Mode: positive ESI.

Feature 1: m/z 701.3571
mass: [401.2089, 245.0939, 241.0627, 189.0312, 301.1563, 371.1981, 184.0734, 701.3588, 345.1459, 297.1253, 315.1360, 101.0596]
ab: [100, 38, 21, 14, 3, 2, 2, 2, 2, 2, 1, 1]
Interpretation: Best ion formula, uncertain: C35H59O10P2+. tR 8.6 min.
Annotated peaks: 189.0312 C7H10O4P+; 241.0627 C11H14O4P+; 245.0939 C11H18O4P+; 401.2089 C20H34O6P+; 701.3588 precursor

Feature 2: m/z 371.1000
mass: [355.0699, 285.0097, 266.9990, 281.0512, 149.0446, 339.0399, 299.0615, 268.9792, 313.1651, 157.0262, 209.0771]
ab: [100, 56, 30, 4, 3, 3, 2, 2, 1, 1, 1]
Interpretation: Reads as siloxane background ion. A better scan would help confirm this. tR 8.6 min.

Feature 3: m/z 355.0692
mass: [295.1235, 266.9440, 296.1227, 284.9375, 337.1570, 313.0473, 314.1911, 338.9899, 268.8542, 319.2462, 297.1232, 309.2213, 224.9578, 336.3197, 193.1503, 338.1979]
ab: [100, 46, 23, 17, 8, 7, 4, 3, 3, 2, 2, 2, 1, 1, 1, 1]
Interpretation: Reads as inorganic or metal-containing ion. A better scan would help confirm this. tR 8.7 min.

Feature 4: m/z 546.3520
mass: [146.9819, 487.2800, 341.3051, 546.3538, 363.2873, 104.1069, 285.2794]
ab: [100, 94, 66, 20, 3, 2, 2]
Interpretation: Likely the lipid LPC 18:0 (C26H54NO7P, [M+Na]+). tR 8.7 min.
Annotated peaks: 146.9819 C2H5NaO4P+; 341.3051 C21H41O3+; 487.2800 C23H45NaO7P+; 546.3538 precursor

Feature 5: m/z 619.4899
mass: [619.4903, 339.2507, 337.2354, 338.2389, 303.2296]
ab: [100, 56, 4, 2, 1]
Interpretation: Best ion formula, uncertain: C36H68NaO6+. tR 8.8 min.
Annotated peaks: 337.2354 C18H34NaO4+; 339.2507 C18H36NaO4+; 619.4903 precursor

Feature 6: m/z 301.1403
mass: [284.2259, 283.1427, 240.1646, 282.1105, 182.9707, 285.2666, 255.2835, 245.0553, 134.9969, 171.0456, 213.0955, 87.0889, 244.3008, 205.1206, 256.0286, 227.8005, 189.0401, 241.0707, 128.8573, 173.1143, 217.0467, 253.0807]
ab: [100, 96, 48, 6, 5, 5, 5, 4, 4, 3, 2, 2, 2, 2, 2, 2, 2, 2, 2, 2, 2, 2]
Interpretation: Best ion formula, uncertain: C16H22NaO4+. A better scan would help confirm this. Much of the strong signal is not assigned to this ion. tR 8.8 min.

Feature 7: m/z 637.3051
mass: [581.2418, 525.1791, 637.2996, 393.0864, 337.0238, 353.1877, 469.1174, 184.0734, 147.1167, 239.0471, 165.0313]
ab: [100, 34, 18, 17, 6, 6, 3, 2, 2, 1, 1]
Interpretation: Ranked ion formulas (unconfirmed): C33H51O8P2+, score 0.11. tR 8.9 min.

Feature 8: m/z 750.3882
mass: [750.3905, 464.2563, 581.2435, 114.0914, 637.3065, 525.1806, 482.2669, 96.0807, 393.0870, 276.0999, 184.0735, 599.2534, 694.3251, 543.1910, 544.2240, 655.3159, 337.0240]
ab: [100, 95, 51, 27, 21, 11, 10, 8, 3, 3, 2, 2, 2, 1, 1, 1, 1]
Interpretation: Fragments with one fitting formula: 114.0914 C6H12NO+, 96.0807 C6H10N+. Ranked ion formulas (unconfirmed): C48H52N3O5+, score 0.17. tR 9.0 min.

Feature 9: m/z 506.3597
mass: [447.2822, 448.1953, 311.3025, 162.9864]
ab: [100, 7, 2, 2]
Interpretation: Best ion formula, uncertain: C26H53NO6P+. This ion alone may not settle the call. tR 9.1 min.

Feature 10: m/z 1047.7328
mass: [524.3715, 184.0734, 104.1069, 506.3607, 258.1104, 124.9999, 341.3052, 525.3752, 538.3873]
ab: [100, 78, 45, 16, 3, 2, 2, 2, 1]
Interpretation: The ion is C52H109N2O14P2+. Likely class: Glycerophospholipids. tR 9.1 min.
Annotated peaks: 104.1069 C5H14NO+; 184.0734 C5H15NO4P+

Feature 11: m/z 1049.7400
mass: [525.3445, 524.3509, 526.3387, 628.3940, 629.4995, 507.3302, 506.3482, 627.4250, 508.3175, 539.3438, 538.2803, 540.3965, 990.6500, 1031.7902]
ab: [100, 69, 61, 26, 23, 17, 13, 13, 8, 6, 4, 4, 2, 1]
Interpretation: Best ion formula, uncertain: C52H109N2O14P2+. What was isolated is the M+2 isotope of that ion. tR 9.2 min.

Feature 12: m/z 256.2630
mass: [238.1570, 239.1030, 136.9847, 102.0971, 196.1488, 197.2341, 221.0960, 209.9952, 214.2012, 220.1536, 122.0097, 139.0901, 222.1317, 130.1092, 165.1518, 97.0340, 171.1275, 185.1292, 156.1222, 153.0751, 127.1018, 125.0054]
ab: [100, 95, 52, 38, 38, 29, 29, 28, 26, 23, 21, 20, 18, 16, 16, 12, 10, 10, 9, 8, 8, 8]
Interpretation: Best ion formula, uncertain: C16H34NO+. Much of the strong signal is not assigned to this ion. tR 9.3 min.

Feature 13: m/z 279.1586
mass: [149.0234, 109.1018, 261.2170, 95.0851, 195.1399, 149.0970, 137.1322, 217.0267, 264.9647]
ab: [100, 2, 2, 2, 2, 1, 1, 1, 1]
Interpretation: Tentatively Dibutyl phthalate, CCCCOC(=O)c1ccccc1C(=O)OCCCC or a related isomer (C16H22O4, [M+H]+). Likely class: Benzene and substituted derivatives. tR 9.3 min.
Annotated peaks: 149.0234 C8H5O3+
Possible structures for C16H22O4 [M+H]+ (probability): Dibutyl phthalate, CCCCOC(=O)c1ccccc1C(=O)OCCCC (52%); Diisobutyl phthalate, CC(C)COC(=O)c1ccccc1C(=O)OCC(C)C (7%); MEHP, CCCCC(CC)COC(=O)c1ccccc1C(=O)O (5%); something else (36%)

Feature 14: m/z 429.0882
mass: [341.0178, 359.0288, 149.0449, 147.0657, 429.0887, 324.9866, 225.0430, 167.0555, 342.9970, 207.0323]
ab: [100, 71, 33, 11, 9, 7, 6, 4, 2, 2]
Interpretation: Reads as siloxane background ion. tR 9.3 min.

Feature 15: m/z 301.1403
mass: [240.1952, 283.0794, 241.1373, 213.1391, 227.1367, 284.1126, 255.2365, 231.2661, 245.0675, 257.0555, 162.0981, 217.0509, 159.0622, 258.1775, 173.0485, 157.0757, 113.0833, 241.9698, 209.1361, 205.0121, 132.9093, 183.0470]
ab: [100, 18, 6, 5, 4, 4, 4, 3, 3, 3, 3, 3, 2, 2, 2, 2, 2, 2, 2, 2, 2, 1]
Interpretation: Best ion formula, uncertain: C16H22NaO4+. A better scan would help confirm this. Much of the strong signal is not assigned to this ion. tR 9.4 min.

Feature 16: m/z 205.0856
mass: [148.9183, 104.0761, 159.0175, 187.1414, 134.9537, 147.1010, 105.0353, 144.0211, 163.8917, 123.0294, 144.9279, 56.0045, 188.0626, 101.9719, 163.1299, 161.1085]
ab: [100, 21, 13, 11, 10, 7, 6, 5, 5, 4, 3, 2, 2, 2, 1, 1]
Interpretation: Best ion formula, uncertain: C12H13O3+. A better scan would help confirm this. Much of the strong signal is not assigned to this ion. tR 9.4 min.

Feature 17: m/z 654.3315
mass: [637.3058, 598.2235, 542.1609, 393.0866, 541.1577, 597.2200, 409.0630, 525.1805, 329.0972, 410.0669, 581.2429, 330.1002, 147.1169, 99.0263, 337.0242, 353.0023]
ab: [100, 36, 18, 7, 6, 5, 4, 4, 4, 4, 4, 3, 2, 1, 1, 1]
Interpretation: Best ion formula, uncertain: C33H54NO8P2+. The call may need more than this one scan. tR 9.6 min.
Annotated peaks: 393.0866 C15H23O8P2+; 637.3058 C33H51O8P2+
Possible structures for C33H50O8P2 [M+NH4]+ (probability): CC(C)(C)c1ccc(OP2(=O)OCC3(CO2)COP(=O)(Oc2ccc(C(C)(C)C)cc2C(C)(C)C)OC3)c(C(C)(C)C)c1 (30%); something else (70%)

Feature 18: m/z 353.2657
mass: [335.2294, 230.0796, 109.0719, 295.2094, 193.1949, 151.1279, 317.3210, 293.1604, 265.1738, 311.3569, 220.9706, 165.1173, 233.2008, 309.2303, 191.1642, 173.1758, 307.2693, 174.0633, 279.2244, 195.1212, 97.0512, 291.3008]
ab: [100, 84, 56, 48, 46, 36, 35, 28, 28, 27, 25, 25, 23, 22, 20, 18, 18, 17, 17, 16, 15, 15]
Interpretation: Fragments with one fitting formula: 173.1758 C8H21N4+, 97.0512 C3H5N4+. tR 9.6 min.

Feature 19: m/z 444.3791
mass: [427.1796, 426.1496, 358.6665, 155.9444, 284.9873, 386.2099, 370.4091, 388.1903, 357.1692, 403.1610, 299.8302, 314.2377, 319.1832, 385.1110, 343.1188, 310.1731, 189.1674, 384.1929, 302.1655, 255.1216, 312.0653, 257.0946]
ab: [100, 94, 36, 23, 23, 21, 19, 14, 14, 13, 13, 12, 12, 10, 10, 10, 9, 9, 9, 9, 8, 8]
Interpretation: Best ion formula, uncertain: C24H50N3O4+. A better scan would help confirm this. Much of the strong signal is not assigned to this ion. tR 9.7 min.

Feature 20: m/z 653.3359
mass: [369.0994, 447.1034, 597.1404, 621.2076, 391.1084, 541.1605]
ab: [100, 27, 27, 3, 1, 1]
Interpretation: Ranked ion formulas (unconfirmed): C43H45N2O4+, score 0.09. tR 9.8 min.

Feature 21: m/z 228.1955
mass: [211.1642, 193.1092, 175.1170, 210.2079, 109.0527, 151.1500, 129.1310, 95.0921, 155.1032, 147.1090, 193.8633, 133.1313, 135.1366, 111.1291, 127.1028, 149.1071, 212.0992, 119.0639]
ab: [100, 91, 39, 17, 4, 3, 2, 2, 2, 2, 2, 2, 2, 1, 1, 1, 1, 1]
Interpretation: The ion is C13H26NO2+. A better scan would help confirm this. Much of the strong signal is not assigned to this ion. tR 9.8 min.

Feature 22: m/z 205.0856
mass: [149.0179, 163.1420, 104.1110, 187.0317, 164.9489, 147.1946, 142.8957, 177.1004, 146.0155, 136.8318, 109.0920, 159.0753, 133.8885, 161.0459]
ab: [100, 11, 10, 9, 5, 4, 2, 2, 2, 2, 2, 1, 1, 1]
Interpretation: Best ion formula, uncertain: C12H13O3+. A better scan would help confirm this. Much of the strong signal is not assigned to this ion. tR 9.8 min.

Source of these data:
Organism: Homo sapiens
Acquired on: LTQ Velos ETD
Material: blood plasma
Clinical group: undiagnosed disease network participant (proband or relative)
Method: LC-MS/MS lipidomics, positive mode
Title: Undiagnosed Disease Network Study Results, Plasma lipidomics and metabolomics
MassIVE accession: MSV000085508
